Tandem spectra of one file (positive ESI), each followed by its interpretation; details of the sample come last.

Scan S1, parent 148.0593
84.043	100	C4H6NO+ (loss of CH2O2 + H2O)
105.032	12
130.051	10	C5H8NO3+ (loss of H2O)
85.045	5
Interpretation: [M+H]+ of C5H9NO4; best candidate, uncertain: glutamic acid, NC(CCC(=O)O)C(=O)O. This scan alone may not settle the call. Retention 16 s.
Ranked candidates for C5H9NO4 [M+H]+: glutamic acid, NC(CCC(=O)O)C(=O)O: 61% | 5-Hydroxy-4-oxo-norvaline, NC(CC(=O)CO)C(=O)O: 4% | 2-amino-3-(3-hydroxyoxiran-2-yl)propanoic acid, NC(CC1OC1O)C(=O)O: 3% | other: 32%

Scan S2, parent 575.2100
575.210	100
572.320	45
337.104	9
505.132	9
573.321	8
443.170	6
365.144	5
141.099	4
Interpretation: Tentative composition C27H36NaO12+. This scan alone may not settle the call. Retention 198 s.

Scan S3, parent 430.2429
216.121	100	C10H18NO4+
159.064	31	C7H11O4+
217.127	12
115.037	10
123.116	9	C9H15+
102.090	9	C5H12NO+
430.238	6
242.136	6
99.043	5	C5H7O2+
84.081	4	C5H10N+ tetrahydropyridinium (piperidine type)
81.070	3
120.082	3
Interpretation: Likely COC(=O)CCC(=O)OCCN1C(C)(C)CC(OC(=O)CCC(=O)OC)CC1(C)C (C21H35NO8, [M+H]+). Class: Carboxylic acids and derivatives. Retention 206 s.
Ranked candidates for C21H35NO8 [M+H]+: COC(=O)CCC(=O)OCCN1C(C)(C)CC(OC(=O)CCC(=O)OC)CC1(C)C: 78% | other: 22%

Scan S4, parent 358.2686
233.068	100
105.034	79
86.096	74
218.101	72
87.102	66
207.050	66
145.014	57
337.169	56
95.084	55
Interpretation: The ion is C18H36N3O4+. This scan alone may not settle the call. Much of the strong signal is not assigned to this ion. Retention 211 s.

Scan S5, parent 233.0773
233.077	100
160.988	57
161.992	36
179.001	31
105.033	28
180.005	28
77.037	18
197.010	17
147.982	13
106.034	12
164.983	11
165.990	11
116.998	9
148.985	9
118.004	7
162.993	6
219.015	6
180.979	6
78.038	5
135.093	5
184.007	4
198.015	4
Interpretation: The ion is C11H14NaO4+. Retention 224 s.

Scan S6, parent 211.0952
105.033	100	C7H5O+ benzoyl
149.058	41	C9H9O2+ (loss of C2H6O2)
77.038	10	C6H5+ phenyl
106.036	5
95.048	4
150.063	3
Interpretation: Likely 2-(2-Hydroxyethoxy)ethyl benzoate, O=C(OCCOCCO)c1ccccc1 (C11H14O4, [M+H]+). Class: Benzene and substituted derivatives. Retention 226 s.
Ranked candidates for C11H14O4 [M+H]+: 2-(2-Hydroxyethoxy)ethyl benzoate, O=C(OCCOCCO)c1ccccc1: 75% | other: 25%

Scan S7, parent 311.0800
156.075	100	C6H10N3O2+ (loss of C6H5NO2S)
108.043	38
156.010	37
92.048	18	C6H6N+
311.079	16	C12H15N4O4S+ precursor
245.102	12	C12H13N4O2+ (loss of H2O2S)
154.060	10	C6H8N3O2+ (loss of C6H7NO2S)
218.022	9
173.057	8	C6H9N2O4+ (loss of C6H6N2S)
155.067	7
157.078	6
230.079	4
127.049	4
141.052	3
109.046	2
157.013	2
Interpretation: Likely Sulfadimethoxine, COc1cc(NS(=O)(=O)c2ccc(N)cc2)nc(OC)n1 (C12H14N4O4S, [M+H]+). Class: Benzene and substituted derivatives. Retention 233 s.
Ranked candidates for C12H14N4O4S [M+H]+: Sulfadimethoxine, COc1cc(NS(=O)(=O)c2ccc(N)cc2)nc(OC)n1: 79% | sulphamoprine, COc1cc(OC)nc(NS(=O)(=O)c2ccc(N)cc2)n1: 9% | Sulfadoxine, COc1ncnc(NS(=O)(=O)c2ccc(N)cc2)c1OC: 5% | other: 7%

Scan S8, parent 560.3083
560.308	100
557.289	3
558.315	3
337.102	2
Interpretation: Tentative composition C27H46NO11+. This scan alone may not settle the call. Retention 240 s.

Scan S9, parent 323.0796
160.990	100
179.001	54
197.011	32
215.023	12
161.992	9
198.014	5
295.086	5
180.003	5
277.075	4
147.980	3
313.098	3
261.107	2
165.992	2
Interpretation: Likely metal adduct ion. Retention 277 s.

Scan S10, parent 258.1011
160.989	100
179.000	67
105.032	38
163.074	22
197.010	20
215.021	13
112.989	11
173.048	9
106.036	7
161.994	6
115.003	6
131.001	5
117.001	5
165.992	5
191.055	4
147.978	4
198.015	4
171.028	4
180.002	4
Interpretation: Likely metal adduct ion. Retention 278 s.

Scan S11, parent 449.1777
449.177	100	C21H30NaO9+ precursor
333.092	32	C15H18NaO7+ (loss of C6H12O2)
334.096	8
447.275	3
Interpretation: Tentative composition C21H30NaO9+. This scan alone may not settle the call. Retention 304 s.

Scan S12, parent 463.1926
463.193	100	C22H32NaO9+ precursor
347.111	21	C16H20NaO7+ (loss of C6H12O2)
233.077	9	C11H14NaO4+
348.118	5
271.115	3	C11H20NaO6+ (loss of C11H12O3)
Interpretation: Likely formula C22H32O9 ([M+Na]+, ion C22H32NaO9+). Retention 322 s.

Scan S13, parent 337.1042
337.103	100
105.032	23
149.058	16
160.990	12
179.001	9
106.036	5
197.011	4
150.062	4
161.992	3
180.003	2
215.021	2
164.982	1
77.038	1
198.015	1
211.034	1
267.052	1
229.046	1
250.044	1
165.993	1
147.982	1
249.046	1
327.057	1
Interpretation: Likely Diethylene glycol dibenzoate, O=C(OCCOCCOC(=O)c1ccccc1)c1ccccc1 (C18H18O5, [M+Na]+). Class: Benzene and substituted derivatives. Retention 362 s.
Ranked candidates for C18H18O5 [M+Na]+: Diethylene glycol dibenzoate, O=C(OCCOCCOC(=O)c1ccccc1)c1ccccc1: 86% | other: 14%

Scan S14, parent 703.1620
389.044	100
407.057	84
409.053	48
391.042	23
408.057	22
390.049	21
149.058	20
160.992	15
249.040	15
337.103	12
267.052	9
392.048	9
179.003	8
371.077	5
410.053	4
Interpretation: Formula candidates: C28H35N2O17S+ (score 0.09, explains 100%). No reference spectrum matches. Retention 364 s.

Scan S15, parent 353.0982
233.078	100	C11H14NaO4+ (loss of C7H4O2)
234.080	13
337.206	8
319.192	3
310.232	2
Interpretation: Likely formula C18H18O6 ([M+Na]+, ion C18H18NaO6+). Retention 373 s.
Ranked candidates for C18H18O6 [M+Na]+: 4-(2-hydroxybenzoyl)oxybutyl 2-hydroxybenzoate, O=C(OCCCCOC(=O)c1ccccc1O)c1ccccc1O (in silico): 7% | 3-(2-hydroxybenzoyl)oxybutyl 2-hydroxybenzoate, CC(CCOC(=O)c1ccccc1O)OC(=O)c1ccccc1O: 5% | other: 88%

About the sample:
Sample origin: Homo sapiens
Mass spectrometer: maXis
Preparation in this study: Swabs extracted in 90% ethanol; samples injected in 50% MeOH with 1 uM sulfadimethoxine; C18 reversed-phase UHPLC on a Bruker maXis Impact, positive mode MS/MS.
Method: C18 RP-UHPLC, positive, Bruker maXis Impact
Clinical group: pregnant
Material: vaginal swab
Treatment: after probiotic supplement
Study: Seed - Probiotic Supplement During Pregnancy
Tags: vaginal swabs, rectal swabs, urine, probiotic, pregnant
